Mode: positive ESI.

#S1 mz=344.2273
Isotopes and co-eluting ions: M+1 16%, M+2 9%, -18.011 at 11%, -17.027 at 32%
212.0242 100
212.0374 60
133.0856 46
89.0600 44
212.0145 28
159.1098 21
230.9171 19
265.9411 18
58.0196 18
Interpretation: Best ion formula, uncertain: C14H34NO8+. Much of the strong signal is not assigned to this ion. Observed at 1526 s. Energy setting: 30.

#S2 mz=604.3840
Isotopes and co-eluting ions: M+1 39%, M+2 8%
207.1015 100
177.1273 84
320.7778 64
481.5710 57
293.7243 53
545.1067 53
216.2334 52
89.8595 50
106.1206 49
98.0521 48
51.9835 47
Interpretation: Best ion formula, uncertain: C34H54NO8+. Much of the strong signal is not assigned to this ion. Observed at 1526 s. Energy setting: 30.

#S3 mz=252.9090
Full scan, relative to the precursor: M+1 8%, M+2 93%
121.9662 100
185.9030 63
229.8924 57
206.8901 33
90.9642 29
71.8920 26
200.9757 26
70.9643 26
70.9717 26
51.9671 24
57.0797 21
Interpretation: Reads as inorganic or metal-containing ion. (p = 0.65). Observed at 1527 s. Energy setting: 30.

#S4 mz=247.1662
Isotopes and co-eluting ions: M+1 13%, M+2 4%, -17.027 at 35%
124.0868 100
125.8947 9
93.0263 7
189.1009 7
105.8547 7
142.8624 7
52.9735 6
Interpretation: Possibly a dimer of the ion at 124.0868. Low-mass fragments fit 124.0868 C6H10N3+. Ranked ion formulas (unconfirmed): C12H19N6+ (49% of fragment height). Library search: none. Observed at 1527 s. Energy setting: 30.

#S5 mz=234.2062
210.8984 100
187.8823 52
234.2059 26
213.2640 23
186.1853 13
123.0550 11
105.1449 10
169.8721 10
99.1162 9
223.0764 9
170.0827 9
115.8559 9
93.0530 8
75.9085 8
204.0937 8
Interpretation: Reads as inorganic or metal-containing ion. (p = 0.80) The spectrum may be mixed. Observed at 1527 s. Energy setting: 30.

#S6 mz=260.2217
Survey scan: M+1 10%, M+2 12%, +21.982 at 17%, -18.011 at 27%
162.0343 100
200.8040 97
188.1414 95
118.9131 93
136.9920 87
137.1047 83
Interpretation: Best ion formula, uncertain: C14H30NO3+. Much of the strong signal is not assigned to this ion. Observed at 1527 s. Energy setting: 30.

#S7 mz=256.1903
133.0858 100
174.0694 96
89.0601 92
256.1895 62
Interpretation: Best ion formula, uncertain: C14H26NO3+. This scan alone may not settle the call. (p = 0.77) The spectrum may be mixed. Observed at 1527 s. Energy setting: 30.

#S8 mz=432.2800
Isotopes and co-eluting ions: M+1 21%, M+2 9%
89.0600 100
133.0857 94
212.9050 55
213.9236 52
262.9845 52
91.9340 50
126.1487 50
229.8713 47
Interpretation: Best ion formula, uncertain: C18H42NO10+. Much of the strong signal is not assigned to this ion. Observed at 1528 s. Energy setting: 30.

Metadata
Acquired on: Thermo Q Exactive HF-X Orbitrap
Sample: run type: pooled QC; method: reversed phase C30, polarity switching; material: Blood (plasma); sample source: Plasma VLDL Fraction; chromatography: Reversed phase; Thermo Accucore C30 (150 x 2.1 mm, 2.6 µm); sec fraction: QC Pool
Data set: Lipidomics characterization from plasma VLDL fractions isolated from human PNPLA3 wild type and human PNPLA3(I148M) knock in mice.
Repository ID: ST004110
